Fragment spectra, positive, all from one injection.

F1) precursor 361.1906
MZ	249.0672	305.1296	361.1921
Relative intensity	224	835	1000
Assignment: Ion formula probably C21H30O3P+. (p = 0.63). Eluted at 2234 s.
Possible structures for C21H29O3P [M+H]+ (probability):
- CC(C)(C)c1ccc(OP(C)(=O)Oc2ccc(C(C)(C)C)cc2)cc1: 19%
- CC(C)(C)c1ccccc1OP(C)(=O)Oc1ccccc1C(C)(C)C (in silico): 3%
- other: 78%
Fragment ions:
- m/z 249.0672 C13H14O3P+
- m/z 305.1296 C17H22O3P+ (C4H8 lost)
- m/z 361.1921 C21H30O3P+ (precursor)

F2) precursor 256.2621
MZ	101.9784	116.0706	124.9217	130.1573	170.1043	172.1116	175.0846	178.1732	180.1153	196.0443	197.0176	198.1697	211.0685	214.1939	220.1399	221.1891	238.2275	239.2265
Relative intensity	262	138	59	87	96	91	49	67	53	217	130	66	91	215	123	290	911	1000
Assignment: Ion formula probably C16H34NO+. Possibly formed in the source. Eluted at 2304 s.

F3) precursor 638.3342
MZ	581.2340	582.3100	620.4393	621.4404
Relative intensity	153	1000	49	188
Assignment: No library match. Formula candidates: C29H52NO14+ 0.11. Eluted at 2302 s.

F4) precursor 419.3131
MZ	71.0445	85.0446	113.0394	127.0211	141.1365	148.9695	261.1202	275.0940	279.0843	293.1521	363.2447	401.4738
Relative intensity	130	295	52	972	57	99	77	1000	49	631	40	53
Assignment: Composition C26H43O4+; not identified further. This scan alone may not settle the call. Much of the strong signal is not assigned to this ion. Eluted at 2258 s.

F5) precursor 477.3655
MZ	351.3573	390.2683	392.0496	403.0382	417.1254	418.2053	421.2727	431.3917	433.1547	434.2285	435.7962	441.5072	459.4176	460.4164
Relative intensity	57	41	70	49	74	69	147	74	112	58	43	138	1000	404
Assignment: Ion formula probably C28H49N2O4+. This scan alone may not settle the call. Much of the strong signal is not assigned to this ion. Eluted at 2288 s.

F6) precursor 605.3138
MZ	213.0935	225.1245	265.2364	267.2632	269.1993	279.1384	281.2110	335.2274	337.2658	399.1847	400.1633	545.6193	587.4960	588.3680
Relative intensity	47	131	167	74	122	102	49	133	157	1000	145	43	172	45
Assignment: Ion C33H51O6P2+, likely [M+H]+ of C33H50O6P2; structure open. This scan alone may not settle the call. (p = 0.72). Eluted at 2190 s.
Possible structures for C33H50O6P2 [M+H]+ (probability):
- Bis (2,4-di-tert-butylphenyl) pentaerythritol diphosphite, CC(C)(C)c1ccc(OP2OCC3(CO2)COP(Oc2ccc(C(C)(C)C)cc2C(C)(C)C)OC3)c(C(C)(C)C)c1: 30%
- CC(C)Cc1ccc(OP2OCC3(CO2)COP(Oc2ccc(C(C)(C)C)cc2C(C)(C)C)OC3)c(C(C)(C)C)c1: 3%
- other: 67%
Fragment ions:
- m/z 279.1384 C19H19O2+
- m/z 281.2110 C17H29O3+
- m/z 399.1847 C20H33O4P2+

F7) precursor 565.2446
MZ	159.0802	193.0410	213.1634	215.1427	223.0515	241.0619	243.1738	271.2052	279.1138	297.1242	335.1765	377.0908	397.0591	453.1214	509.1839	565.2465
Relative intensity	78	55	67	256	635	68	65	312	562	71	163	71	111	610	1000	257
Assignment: Ion formula probably C29H43O7P2+. (p = 0.58). Eluted at 2209 s.
Fragment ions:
- m/z 159.0802 C11H11O+
- m/z 213.1634 C16H21+
- m/z 215.1427 C15H19O+
- m/z 223.0515 C11H12O3P+
- m/z 241.0619 C11H14O4P+
- m/z 243.1738 C17H23O+
- m/z 271.2052 C19H27O+
- m/z 279.1138 C15H20O3P+
- m/z 297.1242 C15H22O4P+
- m/z 335.1765 C19H28O3P+
- m/z 377.0908 C15H23O7P2+
- m/z 397.0591 C17H19O7P2+
- m/z 453.1214 C21H27O7P2+
- m/z 509.1839 C25H35O7P2+ (C4H8 lost)
- m/z 565.2465 C29H43O7P2+ (precursor)

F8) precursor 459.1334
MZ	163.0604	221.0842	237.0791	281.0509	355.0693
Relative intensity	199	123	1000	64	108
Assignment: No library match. Formula candidates: C17H31O10S2+ 0.11. Eluted at 2268 s.

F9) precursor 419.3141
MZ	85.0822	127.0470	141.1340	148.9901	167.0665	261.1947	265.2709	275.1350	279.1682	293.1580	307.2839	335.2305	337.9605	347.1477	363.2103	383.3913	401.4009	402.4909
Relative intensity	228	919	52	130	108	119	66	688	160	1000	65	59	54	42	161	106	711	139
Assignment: Ion formula probably C26H43O4+. This scan alone may not settle the call. Much of the strong signal is not assigned to this ion. Eluted at 2197 s.

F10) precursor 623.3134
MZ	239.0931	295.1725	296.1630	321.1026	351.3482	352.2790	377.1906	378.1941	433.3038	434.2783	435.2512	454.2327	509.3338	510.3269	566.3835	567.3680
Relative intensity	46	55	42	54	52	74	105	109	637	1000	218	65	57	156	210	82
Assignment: Ion formula probably C33H51O7P2+. The selected precursor is its M+2 isotope peak. Eluted at 2212 s.

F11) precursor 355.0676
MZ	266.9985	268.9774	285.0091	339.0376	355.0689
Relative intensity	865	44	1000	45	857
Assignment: Likely siloxane background ion. (p = 0.95). Eluted at 2252 s.

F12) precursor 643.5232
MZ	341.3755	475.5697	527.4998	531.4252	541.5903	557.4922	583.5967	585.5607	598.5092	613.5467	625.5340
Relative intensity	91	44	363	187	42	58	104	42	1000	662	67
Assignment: Likely inorganic or metal-containing ion. This scan alone may not settle the call. (p = 0.78). Eluted at 2198 s.

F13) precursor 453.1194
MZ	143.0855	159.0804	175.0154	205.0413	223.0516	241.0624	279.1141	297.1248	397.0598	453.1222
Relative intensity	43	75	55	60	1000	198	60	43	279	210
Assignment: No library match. Formula candidates: C21H27O7P2+ 0.14. Precursor loses C4H8 to 397.0598. Eluted at 2222 s.

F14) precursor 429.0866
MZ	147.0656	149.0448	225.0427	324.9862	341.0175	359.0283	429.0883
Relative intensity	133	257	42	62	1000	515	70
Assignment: Likely siloxane background ion. (p = 0.95). Eluted at 2277 s.

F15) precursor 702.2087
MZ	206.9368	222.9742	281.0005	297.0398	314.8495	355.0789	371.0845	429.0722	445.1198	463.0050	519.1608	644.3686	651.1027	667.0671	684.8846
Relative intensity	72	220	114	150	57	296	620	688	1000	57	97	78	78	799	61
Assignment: Likely siloxane background ion. This scan alone may not settle the call. (p = 0.93). Eluted at 2239 s.

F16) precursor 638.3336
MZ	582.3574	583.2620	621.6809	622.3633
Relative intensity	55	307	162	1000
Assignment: Ion formula probably C33H54NO7P2+. Another ion of the same compound would help confirm this. Much of the strong signal is not assigned to this ion. Eluted at 2211 s.

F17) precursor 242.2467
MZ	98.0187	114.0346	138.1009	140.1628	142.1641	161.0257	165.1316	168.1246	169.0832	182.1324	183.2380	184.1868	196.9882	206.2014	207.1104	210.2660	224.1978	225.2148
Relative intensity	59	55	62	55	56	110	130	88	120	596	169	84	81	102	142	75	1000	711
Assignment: Ion formula probably C15H32NO+. This scan alone may not settle the call. Much of the strong signal is not assigned to this ion. Eluted at 2191 s.

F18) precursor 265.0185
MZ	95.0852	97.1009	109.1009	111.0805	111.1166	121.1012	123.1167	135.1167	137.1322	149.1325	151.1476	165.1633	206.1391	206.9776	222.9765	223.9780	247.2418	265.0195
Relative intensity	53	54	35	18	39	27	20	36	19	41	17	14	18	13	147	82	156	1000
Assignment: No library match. No confident formula. Eluted at 2289 s.

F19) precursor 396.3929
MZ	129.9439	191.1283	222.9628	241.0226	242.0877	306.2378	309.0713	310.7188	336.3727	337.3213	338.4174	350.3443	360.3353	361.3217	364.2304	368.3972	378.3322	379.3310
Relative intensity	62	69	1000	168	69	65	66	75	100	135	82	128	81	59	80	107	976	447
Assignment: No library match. No confident formula. Precursor loses C3H9N to 337.3213, C2H4O2 to 336.3727. Eluted at 2271 s.

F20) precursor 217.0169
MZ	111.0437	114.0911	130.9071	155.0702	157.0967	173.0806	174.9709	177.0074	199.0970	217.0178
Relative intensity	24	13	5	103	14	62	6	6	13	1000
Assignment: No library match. No confident formula. Fragments with one fitting formula: 111.0437 C6H7O2+. Eluted at 2310 s.

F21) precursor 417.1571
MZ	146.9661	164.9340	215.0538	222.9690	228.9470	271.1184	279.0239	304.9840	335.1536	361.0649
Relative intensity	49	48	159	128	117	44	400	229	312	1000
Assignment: Ion formula probably C19H31O6P2+. This scan alone may not settle the call. Much of the strong signal is not assigned to this ion. Eluted at 2263 s.

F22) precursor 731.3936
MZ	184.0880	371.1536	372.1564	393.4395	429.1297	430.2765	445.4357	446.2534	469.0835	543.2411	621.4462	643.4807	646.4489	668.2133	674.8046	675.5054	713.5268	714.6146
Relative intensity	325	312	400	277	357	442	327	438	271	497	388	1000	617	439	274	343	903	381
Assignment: Ion formula probably C38H60NaO12+. This scan alone may not settle the call. Eluted at 2256 s.

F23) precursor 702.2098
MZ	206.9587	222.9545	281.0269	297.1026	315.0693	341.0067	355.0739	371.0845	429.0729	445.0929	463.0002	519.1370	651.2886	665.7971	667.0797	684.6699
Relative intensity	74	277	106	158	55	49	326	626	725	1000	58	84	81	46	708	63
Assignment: Likely siloxane background ion. This scan alone may not settle the call. (p = 0.93). Eluted at 2300 s.

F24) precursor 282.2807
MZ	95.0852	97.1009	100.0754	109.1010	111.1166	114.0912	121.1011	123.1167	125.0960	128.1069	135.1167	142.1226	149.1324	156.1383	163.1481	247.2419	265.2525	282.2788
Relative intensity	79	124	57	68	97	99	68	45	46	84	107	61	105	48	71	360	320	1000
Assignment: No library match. No confident formula. Fragments with one fitting formula: 156.1383 C9H18NO+, 142.1226 C8H16NO+, 128.1069 C7H14NO+, 125.0960 C8H13O+, 123.1167 C9H15+, 114.0912 C6H12NO+, 111.1166 C8H15+, 109.1010 C8H13+, 100.0754 C5H10NO+, 97.1009 C7H13+, 95.0852 C7H11+. Eluted at 2201 s.

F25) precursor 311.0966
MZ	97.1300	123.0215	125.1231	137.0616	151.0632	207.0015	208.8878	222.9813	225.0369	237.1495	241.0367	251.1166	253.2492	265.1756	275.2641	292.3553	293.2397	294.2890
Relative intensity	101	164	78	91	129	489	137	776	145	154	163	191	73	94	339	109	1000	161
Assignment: Likely siloxane background ion. This scan alone may not settle the call. (p = 0.93). Eluted at 2294 s.

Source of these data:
Organism: Homo sapiens
MS platform: LTQ Orbitrap Velos
Time: 12 hours
Method: lipidomics, positive mode
Treatment: MERS-CoV expressing RFP infection
Material: Calu-3 2B4 cells
Data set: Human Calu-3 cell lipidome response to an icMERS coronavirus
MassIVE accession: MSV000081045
